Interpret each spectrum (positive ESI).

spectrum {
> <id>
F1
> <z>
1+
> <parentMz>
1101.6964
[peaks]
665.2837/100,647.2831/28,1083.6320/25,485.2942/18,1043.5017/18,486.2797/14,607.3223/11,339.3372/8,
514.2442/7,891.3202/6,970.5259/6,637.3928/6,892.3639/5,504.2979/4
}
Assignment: [M+H]+ of C60H92N8O11; a weak lead is Aureobasidin A, CCC(C)C1NC(=O)C2CCCN2C(=O)C(Cc2ccccc2)N(C)C(=O)C(Cc2ccccc2)NC(=O)C(C(C)C)N(C)C(=O)C(C(C)CC)OC(=O)C(C(C)(C)O)N(C)C(=O)C(CC(C)C)NC(=O)C(C(C)C)N(C)C1=O or something close to it. (p = 0.56). Elutes at 25.9 min. Collision energy 35.

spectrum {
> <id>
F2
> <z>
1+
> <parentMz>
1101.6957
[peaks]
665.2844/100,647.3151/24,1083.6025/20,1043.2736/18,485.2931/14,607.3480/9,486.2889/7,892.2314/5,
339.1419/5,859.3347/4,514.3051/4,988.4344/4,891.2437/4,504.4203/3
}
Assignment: [M+H]+ of C60H92N8O11; a weak lead is Aureobasidin A, CCC(C)C1NC(=O)C2CCCN2C(=O)C(Cc2ccccc2)N(C)C(=O)C(Cc2ccccc2)NC(=O)C(C(C)C)N(C)C(=O)C(C(C)CC)OC(=O)C(C(C)(C)O)N(C)C(=O)C(CC(C)C)NC(=O)C(C(C)C)N(C)C1=O or something close to it. (p = 0.56). Elutes at 26.4 min. Collision energy 35.
Possible structures for C60H92N8O11 [M+H]+ (probability): Aureobasidin A, CCC(C)C1NC(=O)C2CCCN2C(=O)C(Cc2ccccc2)N(C)C(=O)C(Cc2ccccc2)NC(=O)C(C(C)C)N(C)C(=O)C(C(C)CC)OC(=O)C(C(C)(C)O)N(C)C(=O)C(CC(C)C)NC(=O)C(C(C)C)N(C)C1=O, p=56% | something else, p=44%

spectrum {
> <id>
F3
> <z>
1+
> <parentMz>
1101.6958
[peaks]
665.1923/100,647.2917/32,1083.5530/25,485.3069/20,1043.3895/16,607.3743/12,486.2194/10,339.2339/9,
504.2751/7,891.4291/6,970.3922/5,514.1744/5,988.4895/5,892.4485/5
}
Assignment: [M+H]+ of C60H92N8O11; a weak lead is Aureobasidin A, CCC(C)C1NC(=O)C2CCCN2C(=O)C(Cc2ccccc2)N(C)C(=O)C(Cc2ccccc2)NC(=O)C(C(C)C)N(C)C(=O)C(C(C)CC)OC(=O)C(C(C)(C)O)N(C)C(=O)C(CC(C)C)NC(=O)C(C(C)C)N(C)C1=O or something close to it. Class: Peptidomimetics. (p = 0.56). Elutes at 26.2 min. Collision energy 35.
Possible structures for C60H92N8O11 [M+H]+ (probability): Aureobasidin A, CCC(C)C1NC(=O)C2CCCN2C(=O)C(Cc2ccccc2)N(C)C(=O)C(Cc2ccccc2)NC(=O)C(C(C)C)N(C)C(=O)C(C(C)CC)OC(=O)C(C(C)(C)O)N(C)C(=O)C(CC(C)C)NC(=O)C(C(C)C)N(C)C1=O, p=56% | CCC(C)C1OC(=O)C(C(C)(C)O)N(C)C(=O)C(CC(C)C)NC(=O)C(C(C)C)N(C)C(=O)C(CC(C)C)NC(=O)C2CCCN2C(=O)C(Cc2ccccc2)N(C)C(=O)C(Cc2ccccc2)NC(=O)C(C(C)C)N(C)C1=O, p=9% | CCC(C)C1NC(=O)C2CCCN2C(=O)C(Cc2ccccc2)N(C)C(=O)C(Cc2ccccc2)NC(=O)C(C(C)C)N(C)C(=O)C(C(C)CC)OC(=O)C(C(O)CC)N(C)C(=O)C(CC(C)C)NC(=O)C(C(C)C)N(C)C1=O, p=5% | something else, p=30%

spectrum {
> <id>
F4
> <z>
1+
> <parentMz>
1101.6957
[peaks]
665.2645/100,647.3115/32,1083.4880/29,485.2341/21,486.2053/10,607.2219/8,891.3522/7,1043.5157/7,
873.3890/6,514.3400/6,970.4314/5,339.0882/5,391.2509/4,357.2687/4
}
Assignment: [M+H]+ of C60H92N8O11; a weak lead is Aureobasidin A, CCC(C)C1NC(=O)C2CCCN2C(=O)C(Cc2ccccc2)N(C)C(=O)C(Cc2ccccc2)NC(=O)C(C(C)C)N(C)C(=O)C(C(C)CC)OC(=O)C(C(C)(C)O)N(C)C(=O)C(CC(C)C)NC(=O)C(C(C)C)N(C)C1=O or something close to it. (p = 0.56). Elutes at 24.7 min. Collision energy 35.

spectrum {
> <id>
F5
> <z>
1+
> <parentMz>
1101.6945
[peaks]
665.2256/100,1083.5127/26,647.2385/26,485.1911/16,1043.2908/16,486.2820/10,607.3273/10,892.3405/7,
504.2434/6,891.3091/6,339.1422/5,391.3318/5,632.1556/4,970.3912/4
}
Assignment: [M+H]+ of C60H92N8O11; a weak lead is Aureobasidin A, CCC(C)C1NC(=O)C2CCCN2C(=O)C(Cc2ccccc2)N(C)C(=O)C(Cc2ccccc2)NC(=O)C(C(C)C)N(C)C(=O)C(C(C)CC)OC(=O)C(C(C)(C)O)N(C)C(=O)C(CC(C)C)NC(=O)C(C(C)C)N(C)C1=O or something close to it. A better scan would help confirm this. (p = 0.52). Elutes at 26.2 min. Collision energy 35.
Possible structures for C60H92N8O11 [M+H]+ (probability): Aureobasidin A, CCC(C)C1NC(=O)C2CCCN2C(=O)C(Cc2ccccc2)N(C)C(=O)C(Cc2ccccc2)NC(=O)C(C(C)C)N(C)C(=O)C(C(C)CC)OC(=O)C(C(C)(C)O)N(C)C(=O)C(CC(C)C)NC(=O)C(C(C)C)N(C)C1=O, p=52% | CCC(C)C1OC(=O)C(C(C)(C)O)N(C)C(=O)C(CC(C)C)NC(=O)C(C(C)C)N(C)C(=O)C(CC(C)C)NC(=O)C2CCCN2C(=O)C(Cc2ccccc2)N(C)C(=O)C(Cc2ccccc2)NC(=O)C(C(C)C)N(C)C1=O, p=8% | CCC(C)C1NC(=O)C2CCCN2C(=O)C(Cc2ccccc2)N(C)C(=O)C(Cc2ccccc2)NC(=O)C(C(C)C)N(C)C(=O)C(C(C)CC)OC(=O)C(C(O)CC)N(C)C(=O)C(CC(C)C)NC(=O)C(C(C)C)N(C)C1=O, p=4% | something else, p=36%

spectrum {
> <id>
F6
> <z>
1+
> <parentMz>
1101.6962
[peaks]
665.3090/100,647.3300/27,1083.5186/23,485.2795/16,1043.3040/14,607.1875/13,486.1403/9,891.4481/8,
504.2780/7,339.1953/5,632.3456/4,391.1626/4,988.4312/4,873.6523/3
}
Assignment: [M+H]+ of C60H92N8O11; a weak lead is Aureobasidin A, CCC(C)C1NC(=O)C2CCCN2C(=O)C(Cc2ccccc2)N(C)C(=O)C(Cc2ccccc2)NC(=O)C(C(C)C)N(C)C(=O)C(C(C)CC)OC(=O)C(C(C)(C)O)N(C)C(=O)C(CC(C)C)NC(=O)C(C(C)C)N(C)C1=O or something close to it. A better scan would help confirm this. (p = 0.52). Elutes at 26.3 min. Collision energy 35.
Possible structures for C60H92N8O11 [M+H]+ (probability): Aureobasidin A, CCC(C)C1NC(=O)C2CCCN2C(=O)C(Cc2ccccc2)N(C)C(=O)C(Cc2ccccc2)NC(=O)C(C(C)C)N(C)C(=O)C(C(C)CC)OC(=O)C(C(C)(C)O)N(C)C(=O)C(CC(C)C)NC(=O)C(C(C)C)N(C)C1=O, p=52% | CCC(C)C1OC(=O)C(C(C)(C)O)N(C)C(=O)C(CC(C)C)NC(=O)C(C(C)C)N(C)C(=O)C(CC(C)C)NC(=O)C2CCCN2C(=O)C(Cc2ccccc2)N(C)C(=O)C(Cc2ccccc2)NC(=O)C(C(C)C)N(C)C1=O, p=8% | CCC(C)C1NC(=O)C2CCCN2C(=O)C(Cc2ccccc2)N(C)C(=O)C(Cc2ccccc2)NC(=O)C(C(C)C)N(C)C(=O)C(C(C)CC)OC(=O)C(C(O)CC)N(C)C(=O)C(CC(C)C)NC(=O)C(C(C)C)N(C)C1=O, p=4% | something else, p=36%

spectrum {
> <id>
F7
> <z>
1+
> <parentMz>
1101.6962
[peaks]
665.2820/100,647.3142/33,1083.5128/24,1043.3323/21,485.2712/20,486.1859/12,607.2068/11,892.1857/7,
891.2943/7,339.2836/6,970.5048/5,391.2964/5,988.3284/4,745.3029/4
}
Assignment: [M+H]+ of C60H92N8O11; a weak lead is Aureobasidin A, CCC(C)C1NC(=O)C2CCCN2C(=O)C(Cc2ccccc2)N(C)C(=O)C(Cc2ccccc2)NC(=O)C(C(C)C)N(C)C(=O)C(C(C)CC)OC(=O)C(C(C)(C)O)N(C)C(=O)C(CC(C)C)NC(=O)C(C(C)C)N(C)C1=O or something close to it. (p = 0.56). Elutes at 25.5 min. Collision energy 35.

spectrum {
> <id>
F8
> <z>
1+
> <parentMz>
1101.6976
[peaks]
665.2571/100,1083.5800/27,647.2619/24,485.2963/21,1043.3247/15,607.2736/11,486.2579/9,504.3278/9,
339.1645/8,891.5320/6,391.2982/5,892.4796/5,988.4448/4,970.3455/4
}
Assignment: [M+H]+ of C60H92N8O11; a weak lead is Aureobasidin A, CCC(C)C1NC(=O)C2CCCN2C(=O)C(Cc2ccccc2)N(C)C(=O)C(Cc2ccccc2)NC(=O)C(C(C)C)N(C)C(=O)C(C(C)CC)OC(=O)C(C(C)(C)O)N(C)C(=O)C(CC(C)C)NC(=O)C(C(C)C)N(C)C1=O or something close to it. (p = 0.56). Elutes at 24.2 min. Collision energy 35.
Possible structures for C60H92N8O11 [M+H]+ (probability): Aureobasidin A, CCC(C)C1NC(=O)C2CCCN2C(=O)C(Cc2ccccc2)N(C)C(=O)C(Cc2ccccc2)NC(=O)C(C(C)C)N(C)C(=O)C(C(C)CC)OC(=O)C(C(C)(C)O)N(C)C(=O)C(CC(C)C)NC(=O)C(C(C)C)N(C)C1=O, p=56% | CCC(C)C1OC(=O)C(C(C)(C)O)N(C)C(=O)C(CC(C)C)NC(=O)C(C(C)C)N(C)C(=O)C(CC(C)C)NC(=O)C2CCCN2C(=O)C(Cc2ccccc2)N(C)C(=O)C(Cc2ccccc2)NC(=O)C(C(C)C)N(C)C1=O, p=4% | something else, p=40%

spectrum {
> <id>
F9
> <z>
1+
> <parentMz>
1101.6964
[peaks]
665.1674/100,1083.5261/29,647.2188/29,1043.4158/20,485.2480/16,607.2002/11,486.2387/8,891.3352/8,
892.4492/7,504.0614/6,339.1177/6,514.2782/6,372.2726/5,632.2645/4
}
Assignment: Best ion formula, uncertain: C60H93N8O11+. Some main peaks are unassigned, so the spectrum may be mixed. Elutes at 25.4 min. Collision energy 35.

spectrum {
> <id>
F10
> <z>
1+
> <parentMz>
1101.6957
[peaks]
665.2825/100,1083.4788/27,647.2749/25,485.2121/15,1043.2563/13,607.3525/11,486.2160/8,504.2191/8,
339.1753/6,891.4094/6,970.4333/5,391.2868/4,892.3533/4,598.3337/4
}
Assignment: [M+H]+ of C60H92N8O11; a weak lead is Aureobasidin A, CCC(C)C1NC(=O)C2CCCN2C(=O)C(Cc2ccccc2)N(C)C(=O)C(Cc2ccccc2)NC(=O)C(C(C)C)N(C)C(=O)C(C(C)CC)OC(=O)C(C(C)(C)O)N(C)C(=O)C(CC(C)C)NC(=O)C(C(C)C)N(C)C1=O or something close to it. (p = 0.56). Elutes at 25.0 min. Collision energy 35.

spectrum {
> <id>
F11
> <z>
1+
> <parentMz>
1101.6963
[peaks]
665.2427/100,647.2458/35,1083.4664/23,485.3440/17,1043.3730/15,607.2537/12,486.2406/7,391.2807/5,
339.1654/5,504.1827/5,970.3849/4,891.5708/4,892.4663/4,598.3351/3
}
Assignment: [M+H]+ of C60H92N8O11; a weak lead is Aureobasidin A, CCC(C)C1NC(=O)C2CCCN2C(=O)C(Cc2ccccc2)N(C)C(=O)C(Cc2ccccc2)NC(=O)C(C(C)C)N(C)C(=O)C(C(C)CC)OC(=O)C(C(C)(C)O)N(C)C(=O)C(CC(C)C)NC(=O)C(C(C)C)N(C)C1=O or something close to it. (p = 0.56). Elutes at 25.6 min. Collision energy 35.
Possible structures for C60H92N8O11 [M+H]+ (probability): Aureobasidin A, CCC(C)C1NC(=O)C2CCCN2C(=O)C(Cc2ccccc2)N(C)C(=O)C(Cc2ccccc2)NC(=O)C(C(C)C)N(C)C(=O)C(C(C)CC)OC(=O)C(C(C)(C)O)N(C)C(=O)C(CC(C)C)NC(=O)C(C(C)C)N(C)C1=O, p=56% | something else, p=44%

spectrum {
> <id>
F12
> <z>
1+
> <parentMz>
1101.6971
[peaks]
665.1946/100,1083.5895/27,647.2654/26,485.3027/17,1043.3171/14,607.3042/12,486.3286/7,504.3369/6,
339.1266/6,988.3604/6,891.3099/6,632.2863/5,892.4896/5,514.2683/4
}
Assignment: [M+H]+ of C60H92N8O11; a weak lead is Aureobasidin A, CCC(C)C1NC(=O)C2CCCN2C(=O)C(Cc2ccccc2)N(C)C(=O)C(Cc2ccccc2)NC(=O)C(C(C)C)N(C)C(=O)C(C(C)CC)OC(=O)C(C(C)(C)O)N(C)C(=O)C(CC(C)C)NC(=O)C(C(C)C)N(C)C1=O or something close to it. (p = 0.56). Elutes at 24.8 min. Collision energy 35.
Possible structures for C60H92N8O11 [M+H]+ (probability): Aureobasidin A, CCC(C)C1NC(=O)C2CCCN2C(=O)C(Cc2ccccc2)N(C)C(=O)C(Cc2ccccc2)NC(=O)C(C(C)C)N(C)C(=O)C(C(C)CC)OC(=O)C(C(C)(C)O)N(C)C(=O)C(CC(C)C)NC(=O)C(C(C)C)N(C)C1=O, p=56% | something else, p=44%

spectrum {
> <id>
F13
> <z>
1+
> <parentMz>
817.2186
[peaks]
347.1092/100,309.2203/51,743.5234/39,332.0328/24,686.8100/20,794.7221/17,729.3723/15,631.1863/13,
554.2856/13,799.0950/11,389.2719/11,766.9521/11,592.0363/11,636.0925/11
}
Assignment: Best ion formula, uncertain: C38H41O20+. (p = 0.54). Elutes at 24.1 min. Collision energy 35.

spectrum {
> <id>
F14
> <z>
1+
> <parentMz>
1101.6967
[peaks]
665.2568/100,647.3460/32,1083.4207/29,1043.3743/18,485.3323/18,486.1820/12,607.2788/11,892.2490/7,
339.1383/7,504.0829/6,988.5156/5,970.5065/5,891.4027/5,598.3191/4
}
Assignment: [M+H]+ of C60H92N8O11; a weak lead is Aureobasidin A, CCC(C)C1NC(=O)C2CCCN2C(=O)C(Cc2ccccc2)N(C)C(=O)C(Cc2ccccc2)NC(=O)C(C(C)C)N(C)C(=O)C(C(C)CC)OC(=O)C(C(C)(C)O)N(C)C(=O)C(CC(C)C)NC(=O)C(C(C)C)N(C)C1=O or something close to it. (p = 0.52). Elutes at 26.5 min. Collision energy 35.
Possible structures for C60H92N8O11 [M+H]+ (probability): Aureobasidin A, CCC(C)C1NC(=O)C2CCCN2C(=O)C(Cc2ccccc2)N(C)C(=O)C(Cc2ccccc2)NC(=O)C(C(C)C)N(C)C(=O)C(C(C)CC)OC(=O)C(C(C)(C)O)N(C)C(=O)C(CC(C)C)NC(=O)C(C(C)C)N(C)C1=O, p=32% | something else, p=68%

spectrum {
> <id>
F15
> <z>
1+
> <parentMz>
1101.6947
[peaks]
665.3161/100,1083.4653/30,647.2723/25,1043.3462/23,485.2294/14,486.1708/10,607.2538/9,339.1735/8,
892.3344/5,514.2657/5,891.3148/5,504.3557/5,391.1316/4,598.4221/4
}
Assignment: [M+H]+ of C60H92N8O11; a weak lead is Aureobasidin A, CCC(C)C1NC(=O)C2CCCN2C(=O)C(Cc2ccccc2)N(C)C(=O)C(Cc2ccccc2)NC(=O)C(C(C)C)N(C)C(=O)C(C(C)CC)OC(=O)C(C(C)(C)O)N(C)C(=O)C(CC(C)C)NC(=O)C(C(C)C)N(C)C1=O or something close to it. A better scan would help confirm this. (p = 0.52). Elutes at 26.2 min. Collision energy 35.
Possible structures for C60H92N8O11 [M+H]+ (probability): Aureobasidin A, CCC(C)C1NC(=O)C2CCCN2C(=O)C(Cc2ccccc2)N(C)C(=O)C(Cc2ccccc2)NC(=O)C(C(C)C)N(C)C(=O)C(C(C)CC)OC(=O)C(C(C)(C)O)N(C)C(=O)C(CC(C)C)NC(=O)C(C(C)C)N(C)C1=O, p=52% | CCC(C)C1OC(=O)C(C(C)(C)O)N(C)C(=O)C(CC(C)C)NC(=O)C(C(C)C)N(C)C(=O)C(CC(C)C)NC(=O)C2CCCN2C(=O)C(Cc2ccccc2)N(C)C(=O)C(Cc2ccccc2)NC(=O)C(C(C)C)N(C)C1=O, p=8% | CCC(C)C1NC(=O)C2CCCN2C(=O)C(Cc2ccccc2)N(C)C(=O)C(Cc2ccccc2)NC(=O)C(C(C)C)N(C)C(=O)C(C(C)CC)OC(=O)C(C(O)CC)N(C)C(=O)C(CC(C)C)NC(=O)C(C(C)C)N(C)C1=O, p=4% | something else, p=36%

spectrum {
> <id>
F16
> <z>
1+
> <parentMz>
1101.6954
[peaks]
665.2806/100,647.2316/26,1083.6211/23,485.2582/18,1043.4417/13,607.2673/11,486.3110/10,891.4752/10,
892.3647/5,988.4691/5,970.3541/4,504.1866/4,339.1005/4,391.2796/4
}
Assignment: [M+H]+ of C60H92N8O11; a weak lead is Aureobasidin A, CCC(C)C1NC(=O)C2CCCN2C(=O)C(Cc2ccccc2)N(C)C(=O)C(Cc2ccccc2)NC(=O)C(C(C)C)N(C)C(=O)C(C(C)CC)OC(=O)C(C(C)(C)O)N(C)C(=O)C(CC(C)C)NC(=O)C(C(C)C)N(C)C1=O or something close to it. (p = 0.56). Elutes at 25.5 min. Collision energy 35.

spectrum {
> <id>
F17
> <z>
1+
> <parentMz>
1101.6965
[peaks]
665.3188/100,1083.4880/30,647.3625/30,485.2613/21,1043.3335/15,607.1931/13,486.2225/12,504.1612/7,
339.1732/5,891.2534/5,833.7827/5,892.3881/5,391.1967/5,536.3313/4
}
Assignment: [M+H]+ of C60H92N8O11; a weak lead is Aureobasidin A, CCC(C)C1NC(=O)C2CCCN2C(=O)C(Cc2ccccc2)N(C)C(=O)C(Cc2ccccc2)NC(=O)C(C(C)C)N(C)C(=O)C(C(C)CC)OC(=O)C(C(C)(C)O)N(C)C(=O)C(CC(C)C)NC(=O)C(C(C)C)N(C)C1=O or something close to it. (p = 0.56). Elutes at 26.7 min. Collision energy 35.
Possible structures for C60H92N8O11 [M+H]+ (probability): Aureobasidin A, CCC(C)C1NC(=O)C2CCCN2C(=O)C(Cc2ccccc2)N(C)C(=O)C(Cc2ccccc2)NC(=O)C(C(C)C)N(C)C(=O)C(C(C)CC)OC(=O)C(C(C)(C)O)N(C)C(=O)C(CC(C)C)NC(=O)C(C(C)C)N(C)C1=O, p=56% | something else, p=44%

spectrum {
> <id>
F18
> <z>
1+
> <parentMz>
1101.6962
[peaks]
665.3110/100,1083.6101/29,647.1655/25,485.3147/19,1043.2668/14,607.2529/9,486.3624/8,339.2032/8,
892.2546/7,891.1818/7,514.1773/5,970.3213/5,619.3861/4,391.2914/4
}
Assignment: [M+H]+ of C60H92N8O11; a weak lead is Aureobasidin A, CCC(C)C1NC(=O)C2CCCN2C(=O)C(Cc2ccccc2)N(C)C(=O)C(Cc2ccccc2)NC(=O)C(C(C)C)N(C)C(=O)C(C(C)CC)OC(=O)C(C(C)(C)O)N(C)C(=O)C(CC(C)C)NC(=O)C(C(C)C)N(C)C1=O or something close to it. (p = 0.56). Elutes at 23.7 min. Collision energy 35.
Possible structures for C60H92N8O11 [M+H]+ (probability): Aureobasidin A, CCC(C)C1NC(=O)C2CCCN2C(=O)C(Cc2ccccc2)N(C)C(=O)C(Cc2ccccc2)NC(=O)C(C(C)C)N(C)C(=O)C(C(C)CC)OC(=O)C(C(C)(C)O)N(C)C(=O)C(CC(C)C)NC(=O)C(C(C)C)N(C)C1=O, p=56% | something else, p=44%

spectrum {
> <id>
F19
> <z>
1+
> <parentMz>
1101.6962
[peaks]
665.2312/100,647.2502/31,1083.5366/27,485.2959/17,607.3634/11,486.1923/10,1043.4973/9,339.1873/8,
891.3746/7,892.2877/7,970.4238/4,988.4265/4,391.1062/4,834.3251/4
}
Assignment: [M+H]+ of C60H92N8O11; a weak lead is Aureobasidin A, CCC(C)C1NC(=O)C2CCCN2C(=O)C(Cc2ccccc2)N(C)C(=O)C(Cc2ccccc2)NC(=O)C(C(C)C)N(C)C(=O)C(C(C)CC)OC(=O)C(C(C)(C)O)N(C)C(=O)C(CC(C)C)NC(=O)C(C(C)C)N(C)C1=O or something close to it. (p = 0.52). Elutes at 26.4 min. Collision energy 35.
Possible structures for C60H92N8O11 [M+H]+ (probability): Aureobasidin A, CCC(C)C1NC(=O)C2CCCN2C(=O)C(Cc2ccccc2)N(C)C(=O)C(Cc2ccccc2)NC(=O)C(C(C)C)N(C)C(=O)C(C(C)CC)OC(=O)C(C(C)(C)O)N(C)C(=O)C(CC(C)C)NC(=O)C(C(C)C)N(C)C1=O, p=32% | CCC(C)C1OC(=O)C(C(C)(C)O)N(C)C(=O)C(CC(C)C)NC(=O)C(C(C)C)N(C)C(=O)C(CC(C)C)NC(=O)C2CCCN2C(=O)C(Cc2ccccc2)N(C)C(=O)C(Cc2ccccc2)NC(=O)C(C(C)C)N(C)C1=O, p=4% | something else, p=64%

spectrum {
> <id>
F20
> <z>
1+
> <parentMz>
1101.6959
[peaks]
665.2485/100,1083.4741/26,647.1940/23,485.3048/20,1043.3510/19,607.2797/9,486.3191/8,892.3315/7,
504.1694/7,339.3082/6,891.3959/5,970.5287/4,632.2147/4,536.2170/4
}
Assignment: [M+H]+ of C60H92N8O11; a weak lead is Aureobasidin A, CCC(C)C1NC(=O)C2CCCN2C(=O)C(Cc2ccccc2)N(C)C(=O)C(Cc2ccccc2)NC(=O)C(C(C)C)N(C)C(=O)C(C(C)CC)OC(=O)C(C(C)(C)O)N(C)C(=O)C(CC(C)C)NC(=O)C(C(C)C)N(C)C1=O or something close to it. (p = 0.56). Elutes at 25.0 min. Collision energy 35.
Possible structures for C60H92N8O11 [M+H]+ (probability): Aureobasidin A, CCC(C)C1NC(=O)C2CCCN2C(=O)C(Cc2ccccc2)N(C)C(=O)C(Cc2ccccc2)NC(=O)C(C(C)C)N(C)C(=O)C(C(C)CC)OC(=O)C(C(C)(C)O)N(C)C(=O)C(CC(C)C)NC(=O)C(C(C)C)N(C)C1=O, p=56% | something else, p=44%

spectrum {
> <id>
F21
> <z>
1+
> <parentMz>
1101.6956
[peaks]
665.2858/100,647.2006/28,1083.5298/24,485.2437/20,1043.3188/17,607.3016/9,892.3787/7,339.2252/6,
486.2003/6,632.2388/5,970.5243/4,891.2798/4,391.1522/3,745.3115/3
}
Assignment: [M+H]+ of C60H92N8O11; a weak lead is Aureobasidin A, CCC(C)C1NC(=O)C2CCCN2C(=O)C(Cc2ccccc2)N(C)C(=O)C(Cc2ccccc2)NC(=O)C(C(C)C)N(C)C(=O)C(C(C)CC)OC(=O)C(C(C)(C)O)N(C)C(=O)C(CC(C)C)NC(=O)C(C(C)C)N(C)C1=O or something close to it. (p = 0.56). Elutes at 26.3 min. Collision energy 35.
Possible structures for C60H92N8O11 [M+H]+ (probability): Aureobasidin A, CCC(C)C1NC(=O)C2CCCN2C(=O)C(Cc2ccccc2)N(C)C(=O)C(Cc2ccccc2)NC(=O)C(C(C)C)N(C)C(=O)C(C(C)CC)OC(=O)C(C(C)(C)O)N(C)C(=O)C(CC(C)C)NC(=O)C(C(C)C)N(C)C1=O, p=56% | something else, p=44%

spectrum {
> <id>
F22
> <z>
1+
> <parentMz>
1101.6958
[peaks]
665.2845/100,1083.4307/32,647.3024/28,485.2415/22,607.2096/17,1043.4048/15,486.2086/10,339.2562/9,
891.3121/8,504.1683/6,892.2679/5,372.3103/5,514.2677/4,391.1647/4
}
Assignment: [M+H]+ of C60H92N8O11; a weak lead is Aureobasidin A, CCC(C)C1NC(=O)C2CCCN2C(=O)C(Cc2ccccc2)N(C)C(=O)C(Cc2ccccc2)NC(=O)C(C(C)C)N(C)C(=O)C(C(C)CC)OC(=O)C(C(C)(C)O)N(C)C(=O)C(CC(C)C)NC(=O)C(C(C)C)N(C)C1=O or something close to it. (p = 0.52). Elutes at 25.3 min. Collision energy 35.
Possible structures for C60H92N8O11 [M+H]+ (probability): Aureobasidin A, CCC(C)C1NC(=O)C2CCCN2C(=O)C(Cc2ccccc2)N(C)C(=O)C(Cc2ccccc2)NC(=O)C(C(C)C)N(C)C(=O)C(C(C)CC)OC(=O)C(C(C)(C)O)N(C)C(=O)C(CC(C)C)NC(=O)C(C(C)C)N(C)C1=O, p=32% | something else, p=68%

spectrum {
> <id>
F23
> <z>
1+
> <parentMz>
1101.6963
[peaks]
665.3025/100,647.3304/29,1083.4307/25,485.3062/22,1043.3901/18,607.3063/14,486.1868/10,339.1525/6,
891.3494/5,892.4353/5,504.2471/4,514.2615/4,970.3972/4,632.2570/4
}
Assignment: [M+H]+ of C60H92N8O11; a weak lead is Aureobasidin A, CCC(C)C1NC(=O)C2CCCN2C(=O)C(Cc2ccccc2)N(C)C(=O)C(Cc2ccccc2)NC(=O)C(C(C)C)N(C)C(=O)C(C(C)CC)OC(=O)C(C(C)(C)O)N(C)C(=O)C(CC(C)C)NC(=O)C(C(C)C)N(C)C1=O or something close to it. (p = 0.56). Elutes at 26.6 min. Collision energy 35.
Possible structures for C60H92N8O11 [M+H]+ (probability): Aureobasidin A, CCC(C)C1NC(=O)C2CCCN2C(=O)C(Cc2ccccc2)N(C)C(=O)C(Cc2ccccc2)NC(=O)C(C(C)C)N(C)C(=O)C(C(C)CC)OC(=O)C(C(C)(C)O)N(C)C(=O)C(CC(C)C)NC(=O)C(C(C)C)N(C)C1=O, p=56% | something else, p=44%

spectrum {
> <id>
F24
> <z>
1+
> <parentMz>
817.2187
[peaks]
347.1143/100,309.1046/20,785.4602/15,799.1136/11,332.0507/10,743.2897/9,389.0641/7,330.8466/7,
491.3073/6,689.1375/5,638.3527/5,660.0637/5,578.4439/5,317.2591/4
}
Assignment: Best ion formula, uncertain: C38H41O20+. (p = 0.58). Elutes at 24.0 min. Collision energy 35.

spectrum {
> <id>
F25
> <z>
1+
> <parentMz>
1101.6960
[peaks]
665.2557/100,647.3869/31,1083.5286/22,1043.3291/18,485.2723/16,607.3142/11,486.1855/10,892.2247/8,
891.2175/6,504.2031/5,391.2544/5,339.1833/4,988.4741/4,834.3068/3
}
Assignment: [M+H]+ of C60H92N8O11; a weak lead is Aureobasidin A, CCC(C)C1NC(=O)C2CCCN2C(=O)C(Cc2ccccc2)N(C)C(=O)C(Cc2ccccc2)NC(=O)C(C(C)C)N(C)C(=O)C(C(C)CC)OC(=O)C(C(C)(C)O)N(C)C(=O)C(CC(C)C)NC(=O)C(C(C)C)N(C)C1=O or something close to it. (p = 0.56). Elutes at 23.6 min. Collision energy 35.
Possible structures for C60H92N8O11 [M+H]+ (probability): Aureobasidin A, CCC(C)C1NC(=O)C2CCCN2C(=O)C(Cc2ccccc2)N(C)C(=O)C(Cc2ccccc2)NC(=O)C(C(C)C)N(C)C(=O)C(C(C)CC)OC(=O)C(C(C)(C)O)N(C)C(=O)C(CC(C)C)NC(=O)C(C(C)C)N(C)C1=O, p=56% | something else, p=44%

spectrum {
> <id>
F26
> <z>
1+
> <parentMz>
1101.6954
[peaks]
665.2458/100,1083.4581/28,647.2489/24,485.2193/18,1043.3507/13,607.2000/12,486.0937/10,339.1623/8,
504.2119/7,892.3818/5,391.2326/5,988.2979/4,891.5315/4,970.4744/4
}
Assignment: [M+H]+ of C60H92N8O11; a weak lead is Aureobasidin A, CCC(C)C1NC(=O)C2CCCN2C(=O)C(Cc2ccccc2)N(C)C(=O)C(Cc2ccccc2)NC(=O)C(C(C)C)N(C)C(=O)C(C(C)CC)OC(=O)C(C(C)(C)O)N(C)C(=O)C(CC(C)C)NC(=O)C(C(C)C)N(C)C1=O or something close to it. A better scan would help confirm this. (p = 0.52). Elutes at 26.2 min. Collision energy 35.
Possible structures for C60H92N8O11 [M+H]+ (probability): Aureobasidin A, CCC(C)C1NC(=O)C2CCCN2C(=O)C(Cc2ccccc2)N(C)C(=O)C(Cc2ccccc2)NC(=O)C(C(C)C)N(C)C(=O)C(C(C)CC)OC(=O)C(C(C)(C)O)N(C)C(=O)C(CC(C)C)NC(=O)C(C(C)C)N(C)C1=O, p=52% | CCC(C)C1OC(=O)C(C(C)(C)O)N(C)C(=O)C(CC(C)C)NC(=O)C(C(C)C)N(C)C(=O)C(CC(C)C)NC(=O)C2CCCN2C(=O)C(Cc2ccccc2)N(C)C(=O)C(Cc2ccccc2)NC(=O)C(C(C)C)N(C)C1=O, p=8% | CCC(C)C1NC(=O)C2CCCN2C(=O)C(Cc2ccccc2)N(C)C(=O)C(Cc2ccccc2)NC(=O)C(C(C)C)N(C)C(=O)C(C(C)CC)OC(=O)C(C(O)CC)N(C)C(=O)C(CC(C)C)NC(=O)C(C(C)C)N(C)C1=O, p=4% | something else, p=36%

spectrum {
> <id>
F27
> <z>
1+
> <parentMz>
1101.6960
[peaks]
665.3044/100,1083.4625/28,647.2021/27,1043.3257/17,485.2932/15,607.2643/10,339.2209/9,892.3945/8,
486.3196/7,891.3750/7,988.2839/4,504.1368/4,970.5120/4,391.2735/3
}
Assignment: [M+H]+ of C60H92N8O11; a weak lead is Aureobasidin A, CCC(C)C1NC(=O)C2CCCN2C(=O)C(Cc2ccccc2)N(C)C(=O)C(Cc2ccccc2)NC(=O)C(C(C)C)N(C)C(=O)C(C(C)CC)OC(=O)C(C(C)(C)O)N(C)C(=O)C(CC(C)C)NC(=O)C(C(C)C)N(C)C1=O or something close to it. (p = 0.56). Elutes at 25.8 min. Collision energy 35.
Possible structures for C60H92N8O11 [M+H]+ (probability): Aureobasidin A, CCC(C)C1NC(=O)C2CCCN2C(=O)C(Cc2ccccc2)N(C)C(=O)C(Cc2ccccc2)NC(=O)C(C(C)C)N(C)C(=O)C(C(C)CC)OC(=O)C(C(C)(C)O)N(C)C(=O)C(CC(C)C)NC(=O)C(C(C)C)N(C)C1=O, p=56% | something else, p=44%

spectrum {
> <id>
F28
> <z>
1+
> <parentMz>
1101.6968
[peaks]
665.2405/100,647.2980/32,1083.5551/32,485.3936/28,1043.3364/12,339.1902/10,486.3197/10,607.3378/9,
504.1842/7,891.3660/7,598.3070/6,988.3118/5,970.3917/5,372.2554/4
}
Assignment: [M+H]+ of C60H92N8O11; a weak lead is Aureobasidin A, CCC(C)C1NC(=O)C2CCCN2C(=O)C(Cc2ccccc2)N(C)C(=O)C(Cc2ccccc2)NC(=O)C(C(C)C)N(C)C(=O)C(C(C)CC)OC(=O)C(C(C)(C)O)N(C)C(=O)C(CC(C)C)NC(=O)C(C(C)C)N(C)C1=O or something close to it. (p = 0.56). Elutes at 24.5 min. Collision energy 35.

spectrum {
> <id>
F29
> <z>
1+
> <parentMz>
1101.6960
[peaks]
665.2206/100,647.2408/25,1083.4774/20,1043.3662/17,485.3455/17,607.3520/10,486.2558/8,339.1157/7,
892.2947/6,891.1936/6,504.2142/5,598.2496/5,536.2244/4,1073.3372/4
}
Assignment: [M+H]+ of C60H92N8O11; a weak lead is Aureobasidin A, CCC(C)C1NC(=O)C2CCCN2C(=O)C(Cc2ccccc2)N(C)C(=O)C(Cc2ccccc2)NC(=O)C(C(C)C)N(C)C(=O)C(C(C)CC)OC(=O)C(C(C)(C)O)N(C)C(=O)C(CC(C)C)NC(=O)C(C(C)C)N(C)C1=O or something close to it. (p = 0.56). Elutes at 25.8 min. Collision energy 35.
Possible structures for C60H92N8O11 [M+H]+ (probability): Aureobasidin A, CCC(C)C1NC(=O)C2CCCN2C(=O)C(Cc2ccccc2)N(C)C(=O)C(Cc2ccccc2)NC(=O)C(C(C)C)N(C)C(=O)C(C(C)CC)OC(=O)C(C(C)(C)O)N(C)C(=O)C(CC(C)C)NC(=O)C(C(C)C)N(C)C1=O, p=56% | something else, p=44%

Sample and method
Species named by the depositors: Spinacia oleracea
MS platform: LTQ-FT (Thermo Fisher Scientific)
Sample metadata: tissue: leaf; treatment: no film; organism: Spinacia oleracea
